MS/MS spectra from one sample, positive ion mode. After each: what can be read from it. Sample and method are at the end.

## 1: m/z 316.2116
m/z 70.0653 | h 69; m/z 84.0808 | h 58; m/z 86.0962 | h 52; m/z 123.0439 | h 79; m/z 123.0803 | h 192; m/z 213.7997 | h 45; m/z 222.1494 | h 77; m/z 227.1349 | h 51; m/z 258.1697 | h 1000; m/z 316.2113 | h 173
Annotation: Main product ions: 258.1697 C13H24NO4+, 123.0803 C8H11O+, 123.0439 C7H7O2+. Best ion formula, uncertain: C16H30NO5+. Observed at 2.5 min.

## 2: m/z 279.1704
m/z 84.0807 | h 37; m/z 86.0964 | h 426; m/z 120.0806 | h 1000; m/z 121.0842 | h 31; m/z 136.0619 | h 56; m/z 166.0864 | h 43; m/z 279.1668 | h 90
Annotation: Tentatively H-Phe-Leu-OH, CC(C)CC(NC(=O)C(N)Cc1ccccc1)C(=O)O or a related isomer (C15H22N2O3, [M+H]+). Likely class: Carboxylic acids and derivatives. Observed at 2.7 min.

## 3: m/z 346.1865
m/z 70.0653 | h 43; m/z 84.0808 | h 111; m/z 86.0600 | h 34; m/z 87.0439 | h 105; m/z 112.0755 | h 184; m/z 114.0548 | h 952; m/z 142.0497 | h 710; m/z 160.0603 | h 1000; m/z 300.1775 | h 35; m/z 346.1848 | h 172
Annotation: Low-mass fragments fit 160.0603 C6H10NO4+, 142.0497 C6H8NO3+, 114.0548 C5H8NO2+, 112.0755 C6H10NO+, 84.0808 C5H10N+. Formula: undetermined. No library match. Observed at 2.6 min.

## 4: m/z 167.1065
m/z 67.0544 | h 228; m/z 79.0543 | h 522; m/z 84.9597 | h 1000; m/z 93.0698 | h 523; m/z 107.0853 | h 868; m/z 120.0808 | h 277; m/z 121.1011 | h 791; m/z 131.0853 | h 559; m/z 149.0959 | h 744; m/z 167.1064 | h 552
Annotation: Losses from the precursor: H2O to 149.0959, 2 H2O to 131.0853, CH2O2 to 121.1011, C2H4O2 to 107.0853. Low-mass fragments fit 149.0959 C10H13O+, 121.1011 C9H13+, 107.0853 C8H11+, 93.0698 C7H9+, 79.0543 C6H7+. Formula: undetermined. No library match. Observed at 2.7 min.

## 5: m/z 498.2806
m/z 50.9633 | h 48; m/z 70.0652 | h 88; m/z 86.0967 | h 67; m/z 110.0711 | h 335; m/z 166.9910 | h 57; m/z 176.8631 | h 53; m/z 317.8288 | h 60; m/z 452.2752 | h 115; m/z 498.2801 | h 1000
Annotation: Losses from the precursor: CH2O2 to 452.2752. Best ion formula, uncertain: C24H40N3O8+. Likely class: Carboxylic acids and derivatives. This scan alone may not settle the call. Observed at 2.8 min.

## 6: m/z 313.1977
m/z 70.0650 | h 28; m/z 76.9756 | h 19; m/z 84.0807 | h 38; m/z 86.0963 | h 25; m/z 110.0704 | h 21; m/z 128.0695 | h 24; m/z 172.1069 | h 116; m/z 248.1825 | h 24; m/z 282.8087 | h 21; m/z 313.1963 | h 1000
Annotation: Low-mass fragments fit 86.0963 C5H12N+, 84.0807 C5H10N+, 70.0650 C4H8N+. Formula: undetermined. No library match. Observed at 2.8 min.

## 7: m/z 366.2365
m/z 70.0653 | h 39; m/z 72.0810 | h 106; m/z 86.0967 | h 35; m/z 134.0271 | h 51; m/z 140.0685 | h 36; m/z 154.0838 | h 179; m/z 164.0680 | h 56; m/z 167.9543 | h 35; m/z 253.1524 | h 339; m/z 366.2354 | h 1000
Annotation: Fragment formulas: 253.1524 C11H22N2NaO3+, 164.0680 C7H11NNaO2+, 154.0838 C6H13NNaO2+, 140.0685 C5H11NNaO2+, 72.0810 C4H10N+, 70.0653 C4H8N+. Best ion formula, uncertain: C17H33N3NaO4+. Observed at 2.8 min.

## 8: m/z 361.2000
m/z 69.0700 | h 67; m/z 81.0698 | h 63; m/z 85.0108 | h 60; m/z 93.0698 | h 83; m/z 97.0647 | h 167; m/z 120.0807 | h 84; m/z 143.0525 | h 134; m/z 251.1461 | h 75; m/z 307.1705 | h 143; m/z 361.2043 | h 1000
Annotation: Low-mass fragments fit 120.0807 C8H10N+, 97.0647 C6H9O+, 93.0698 C7H9+, 81.0698 C6H9+, 69.0700 C5H9+. Formula: undetermined. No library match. Observed at 2.8 min.

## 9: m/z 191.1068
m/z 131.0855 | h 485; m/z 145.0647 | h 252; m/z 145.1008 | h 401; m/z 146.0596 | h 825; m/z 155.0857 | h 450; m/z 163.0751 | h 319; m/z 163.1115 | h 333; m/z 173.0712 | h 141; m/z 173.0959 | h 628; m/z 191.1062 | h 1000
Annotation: Losses from the precursor: H2O to 173.0959, 2 H2O to 155.0857, CH2O2 to 145.1008, C2H4O2 to 131.0855. Assigned ions: 173.0959 C12H13O+, 155.0857 C12H11+, 131.0855 C10H11+. Composition C12H15O2+; not identified further. Observed at 2.5 min.

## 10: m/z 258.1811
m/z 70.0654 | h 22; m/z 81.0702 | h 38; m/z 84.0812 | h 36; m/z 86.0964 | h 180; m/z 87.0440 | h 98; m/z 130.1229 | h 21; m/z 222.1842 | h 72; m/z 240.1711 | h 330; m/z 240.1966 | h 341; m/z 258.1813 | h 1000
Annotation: Losses from the precursor: H2O to 240.1711. Low-mass fragments fit 87.0440 C4H7O2+, 86.0964 C5H12N+, 84.0812 C5H10N+, 81.0702 C6H9+, 70.0654 C4H8N+. Formula: undetermined. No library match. Observed at 2.7 min.

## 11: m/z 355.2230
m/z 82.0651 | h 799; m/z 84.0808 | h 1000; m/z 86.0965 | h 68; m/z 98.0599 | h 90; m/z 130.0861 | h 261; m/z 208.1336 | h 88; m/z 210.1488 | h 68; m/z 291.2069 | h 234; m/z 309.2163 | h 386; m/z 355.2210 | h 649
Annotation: Losses from the precursor: CH2O2 + H2O to 291.2069. Best ion formula, uncertain: C18H31N2O5+. This scan alone may not settle the call. Observed at 2.6 min.

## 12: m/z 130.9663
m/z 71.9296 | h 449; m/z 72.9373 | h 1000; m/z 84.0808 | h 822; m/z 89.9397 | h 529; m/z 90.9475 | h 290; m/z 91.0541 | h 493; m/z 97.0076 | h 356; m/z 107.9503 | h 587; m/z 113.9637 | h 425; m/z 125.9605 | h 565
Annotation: Likely inorganic or metal-containing ion. Observed at 2.9 min.

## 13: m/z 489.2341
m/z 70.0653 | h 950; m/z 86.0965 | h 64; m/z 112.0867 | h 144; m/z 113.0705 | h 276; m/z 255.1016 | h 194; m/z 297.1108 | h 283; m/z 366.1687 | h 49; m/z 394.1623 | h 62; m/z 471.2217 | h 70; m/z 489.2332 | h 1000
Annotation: Low-mass fragments fit 113.0705 C5H9N2O+, 112.0867 C5H10N3+, 86.0965 C5H12N+, 70.0653 C4H8N+. Tentative formulas, best first: C24H33N4O7+ (score 0.23, explains 89%). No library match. Observed at 2.8 min.

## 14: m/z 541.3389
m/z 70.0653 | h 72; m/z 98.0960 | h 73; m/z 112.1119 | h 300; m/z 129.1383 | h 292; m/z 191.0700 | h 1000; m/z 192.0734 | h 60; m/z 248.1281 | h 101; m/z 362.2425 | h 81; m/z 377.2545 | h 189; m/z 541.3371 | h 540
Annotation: Main product ions: 377.2545 C20H33N4O3+, 362.2425 C20H32N3O3+, 248.1281 C14H18NO3+, 191.0700 C11H11O3+, 129.1383 C7H17N2+, 112.1119 C7H14N+. Ion C30H45N4O5+, likely [M+H]+ of C30H44N4O5; structure open. Observed at 2.6 min.

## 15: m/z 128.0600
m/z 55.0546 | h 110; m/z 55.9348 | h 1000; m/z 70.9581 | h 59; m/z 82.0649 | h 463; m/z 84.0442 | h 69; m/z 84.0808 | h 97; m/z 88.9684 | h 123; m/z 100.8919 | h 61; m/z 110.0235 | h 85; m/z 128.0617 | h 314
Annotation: Low-mass fragments fit 55.0546 C4H7+. Formula: undetermined. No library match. Observed at 2.8 min.

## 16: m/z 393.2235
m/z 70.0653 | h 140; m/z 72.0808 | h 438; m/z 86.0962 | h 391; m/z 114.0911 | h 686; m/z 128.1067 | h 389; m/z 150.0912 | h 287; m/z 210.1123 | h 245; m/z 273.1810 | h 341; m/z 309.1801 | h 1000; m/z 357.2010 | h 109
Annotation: Main product ions: 309.1801 C16H25N2O4+, 114.0911 C6H12NO+. Ion C17H33N2O8+, likely [M+H]+ of C17H32N2O8; structure open. Observed at 2.7 min.

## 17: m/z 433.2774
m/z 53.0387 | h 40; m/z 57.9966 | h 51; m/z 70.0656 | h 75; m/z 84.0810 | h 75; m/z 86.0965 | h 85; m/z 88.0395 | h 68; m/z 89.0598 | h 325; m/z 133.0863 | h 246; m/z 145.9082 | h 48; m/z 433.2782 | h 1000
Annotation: Low-mass fragments fit 133.0863 C6H13O3+, 89.0598 C4H9O2+, 86.0965 C5H12N+, 84.0810 C5H10N+, 70.0656 C4H8N+. Formula: undetermined. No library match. Observed at 2.6 min.

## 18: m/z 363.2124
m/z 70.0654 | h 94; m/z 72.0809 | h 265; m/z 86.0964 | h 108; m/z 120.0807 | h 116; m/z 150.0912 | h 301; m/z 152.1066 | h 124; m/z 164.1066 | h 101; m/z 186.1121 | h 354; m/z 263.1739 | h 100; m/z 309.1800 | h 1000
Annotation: Losses from the precursor: 3 H2O to 309.1800. Main product ions: 309.1800 C16H25N2O4+, 186.1121 C9H16NO3+, 150.0912 C9H12NO+, 72.0809 C4H10N+. Ion C16H31N2O7+, likely [M+H]+ of C16H30N2O7; structure open. Observed at 2.7 min.

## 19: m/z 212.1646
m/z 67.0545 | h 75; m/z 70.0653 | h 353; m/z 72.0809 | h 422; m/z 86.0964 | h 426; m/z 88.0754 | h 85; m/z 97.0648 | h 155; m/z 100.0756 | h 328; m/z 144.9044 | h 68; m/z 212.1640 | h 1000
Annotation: Best ion formula, uncertain: C12H22NO2+. This scan alone may not settle the call. Observed at 2.6 min.

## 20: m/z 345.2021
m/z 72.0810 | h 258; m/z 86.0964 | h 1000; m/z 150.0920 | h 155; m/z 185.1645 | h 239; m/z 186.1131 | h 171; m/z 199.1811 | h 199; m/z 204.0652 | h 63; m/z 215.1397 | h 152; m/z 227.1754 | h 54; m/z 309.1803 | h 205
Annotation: Losses from the precursor: 2 H2O to 309.1803. Best ion formula, uncertain: C16H29N2O6+. This scan alone may not settle the call. Observed at 2.8 min.

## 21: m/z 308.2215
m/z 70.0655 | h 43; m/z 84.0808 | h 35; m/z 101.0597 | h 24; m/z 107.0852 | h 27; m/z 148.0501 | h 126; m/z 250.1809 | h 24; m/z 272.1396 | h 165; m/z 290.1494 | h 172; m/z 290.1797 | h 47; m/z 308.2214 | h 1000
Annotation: Composition C18H30NO3+; not identified further. This scan alone may not settle the call. Observed at 2.8 min.

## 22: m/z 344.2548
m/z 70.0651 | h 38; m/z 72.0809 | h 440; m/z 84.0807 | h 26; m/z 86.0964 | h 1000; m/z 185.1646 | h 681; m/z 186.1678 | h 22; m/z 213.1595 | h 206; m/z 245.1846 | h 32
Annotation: Tentatively Val-Leu-Ile, CCC(C)C(NC(=O)C(CC(C)C)NC(=O)C(N)C(C)C)C(=O)O or a related isomer (C17H33N3O4, [M+H]+). Likely class: Polypeptides. Observed at 2.8 min.
Chance of each structure for C17H33N3O4 [M+H]+: Val-Ile-Ile, CCC(C)C(NC(=O)C(NC(=O)C(N)C(C)C)C(C)CC)C(=O)O 6%; Val-Ile-Leu, CCC(C)C(NC(=O)C(N)C(C)C)C(=O)NC(CC(C)C)C(=O)O 4%; Val-Leu-Ile, CCC(C)C(NC(=O)C(CC(C)C)NC(=O)C(N)C(C)C)C(=O)O 3%; not listed 87%

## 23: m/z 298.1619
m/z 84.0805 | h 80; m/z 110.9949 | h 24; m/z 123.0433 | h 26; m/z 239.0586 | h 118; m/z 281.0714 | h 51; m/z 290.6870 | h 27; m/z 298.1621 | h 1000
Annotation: Best ion formula, uncertain: C13H25NNaO5+. Another ion of the same compound would help confirm this. Observed at 2.7 min.

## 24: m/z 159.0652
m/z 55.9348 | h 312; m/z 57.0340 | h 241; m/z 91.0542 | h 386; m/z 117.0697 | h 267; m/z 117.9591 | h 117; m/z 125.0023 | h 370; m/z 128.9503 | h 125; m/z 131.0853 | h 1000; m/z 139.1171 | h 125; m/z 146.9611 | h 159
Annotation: Best ion formula, uncertain: C7H11O4+. This scan alone may not settle the call. Observed at 2.7 min.

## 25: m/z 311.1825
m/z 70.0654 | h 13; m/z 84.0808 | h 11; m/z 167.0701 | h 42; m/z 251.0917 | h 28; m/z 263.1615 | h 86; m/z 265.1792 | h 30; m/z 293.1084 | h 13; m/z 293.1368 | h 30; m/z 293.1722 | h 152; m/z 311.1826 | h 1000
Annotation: Losses from the precursor: H2O to 293.1722. Best ion formula, uncertain: C15H28NaO5+. This scan alone may not settle the call. Observed at 2.6 min.

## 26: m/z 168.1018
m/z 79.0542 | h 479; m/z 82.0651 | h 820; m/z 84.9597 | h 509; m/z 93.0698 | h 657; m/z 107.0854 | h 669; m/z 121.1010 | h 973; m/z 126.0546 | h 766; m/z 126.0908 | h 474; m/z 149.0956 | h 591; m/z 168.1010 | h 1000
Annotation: Losses from the precursor: C2H2O to 126.0908, C3H6 to 126.0546, C2H5NO2 to 93.0698. Assigned ions: 126.0546 C6H8NO2+, 107.0854 C8H11+, 93.0698 C7H9+, 82.0651 C5H8N+. Composition C9H14NO2+; not identified further. Observed at 2.7 min.

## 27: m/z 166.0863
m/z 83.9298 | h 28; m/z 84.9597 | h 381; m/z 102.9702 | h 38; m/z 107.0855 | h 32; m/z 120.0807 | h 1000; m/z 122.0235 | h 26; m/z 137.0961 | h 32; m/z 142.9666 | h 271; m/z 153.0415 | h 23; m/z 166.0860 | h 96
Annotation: Losses from the precursor: CH2O2 to 120.0807. Tentatively Phenylalanine, NC(Cc1ccccc1)C(=O)O or a related isomer (C9H11NO2, [M+H]+). Likely class: Carboxylic acids and derivatives. Observed at 2.5 min.
Chance of each structure for C9H11NO2 [M+H]+: Phenylalanine, NC(Cc1ccccc1)C(=O)O 42%; not listed 58%

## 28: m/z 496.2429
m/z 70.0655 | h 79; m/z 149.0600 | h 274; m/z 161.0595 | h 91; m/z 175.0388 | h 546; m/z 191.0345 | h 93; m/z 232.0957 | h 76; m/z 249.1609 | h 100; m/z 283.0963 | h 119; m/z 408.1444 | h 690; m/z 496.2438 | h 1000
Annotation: Ion C27H34N3O6+, likely [M+H]+ of C27H33N3O6; structure open. This scan alone may not settle the call. Observed at 2.9 min.
Chance of each structure for C27H33N3O6 [M+H]+: COc1ccc2cc1Oc1cc(cc(OC)c1O)C=CC(=O)NCCCCNCCCNC(=O)C=C2 6%; COc1cc2ccc1Oc1cc(cc(OC)c1O)C=CC(=O)NCCCCNCCCNC(=O)C=C2 (in silico) 4%; COc1c2ccc(c1OC)Oc1cc(ccc1O)C=CC(=O)NCCCNCCCCNC(=O)C=C2 3%; not listed 87%

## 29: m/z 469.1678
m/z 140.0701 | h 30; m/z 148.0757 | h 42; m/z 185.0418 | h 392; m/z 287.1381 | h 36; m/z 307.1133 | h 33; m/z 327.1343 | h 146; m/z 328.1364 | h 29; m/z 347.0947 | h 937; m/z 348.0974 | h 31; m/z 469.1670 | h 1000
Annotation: Fragments: 347.0947 C12H20NaO10+, 185.0418 C6H10NaO5+. Best ion formula, uncertain: C20H30NaO11+. Observed at 2.9 min.
Chance of each structure for C20H30O11 [M+Na]+: Cc1ccc(OC2OC(CO)C(O)C(O)C2OC2OC(CO)C(O)C(O)C2O)cc1C (in silico) 9%; Phenethyl sophoroside, OCC1OC(OC2C(OCCc3ccccc3)OC(CO)C(O)C2O)C(O)C(O)C1O 4%; not listed 87%

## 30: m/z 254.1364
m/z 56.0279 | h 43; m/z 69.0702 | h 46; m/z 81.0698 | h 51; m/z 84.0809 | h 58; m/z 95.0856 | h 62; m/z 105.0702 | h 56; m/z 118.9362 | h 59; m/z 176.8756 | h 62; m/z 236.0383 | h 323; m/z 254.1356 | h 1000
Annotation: Best ion formula, uncertain: C11H21NNaO4+. Another ion of the same compound would help confirm this. Observed at 2.6 min.

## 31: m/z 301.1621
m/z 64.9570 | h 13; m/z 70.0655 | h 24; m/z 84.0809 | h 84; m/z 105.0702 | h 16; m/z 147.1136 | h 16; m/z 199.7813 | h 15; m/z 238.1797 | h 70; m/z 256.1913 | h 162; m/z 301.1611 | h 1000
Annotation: Low-mass fragments fit 105.0702 C8H9+, 84.0809 C5H10N+, 70.0655 C4H8N+. Formula: undetermined. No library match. Observed at 2.7 min.

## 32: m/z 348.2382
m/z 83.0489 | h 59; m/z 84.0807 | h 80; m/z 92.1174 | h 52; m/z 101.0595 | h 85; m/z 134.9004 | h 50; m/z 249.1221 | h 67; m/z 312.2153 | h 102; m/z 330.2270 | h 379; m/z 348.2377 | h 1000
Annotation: Losses from the precursor: H2O to 330.2270. Ion C17H34NO6+, likely [M+H]+ of C17H33NO6; structure open. This scan alone may not settle the call. Observed at 2.7 min.

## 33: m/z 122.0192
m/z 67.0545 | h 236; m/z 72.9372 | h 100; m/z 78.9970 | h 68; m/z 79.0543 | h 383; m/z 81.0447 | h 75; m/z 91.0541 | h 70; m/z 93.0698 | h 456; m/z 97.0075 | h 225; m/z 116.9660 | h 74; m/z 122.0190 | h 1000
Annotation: Formula: undetermined. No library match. Observed at 2.6 min.

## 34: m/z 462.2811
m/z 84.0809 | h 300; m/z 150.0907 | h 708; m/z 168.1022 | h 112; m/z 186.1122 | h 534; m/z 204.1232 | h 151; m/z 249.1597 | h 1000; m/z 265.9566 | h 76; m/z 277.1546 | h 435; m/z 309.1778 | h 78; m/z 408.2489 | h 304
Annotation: Losses from the precursor: 3 H2O to 408.2489. Low-mass fragments fit 168.1022 C9H14NO2+, 84.0809 C5H10N+. Formula: undetermined. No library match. Observed at 2.6 min.

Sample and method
Species: Mus musculus
Acquired on: Q Exactive
Study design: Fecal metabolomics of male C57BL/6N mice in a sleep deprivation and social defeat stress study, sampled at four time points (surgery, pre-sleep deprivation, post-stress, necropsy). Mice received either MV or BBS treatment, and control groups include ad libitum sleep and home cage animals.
Latitude and longitude as deposited: 42.06 N, 87.67 W
Sleep: sleep deprivation
Extract: methanol-water (1:1)
Material: stool
Time: necropsy
Strain: C57BL/6N
Method: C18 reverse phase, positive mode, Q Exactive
Treatment: MV
Study: ONR Primary - Stool
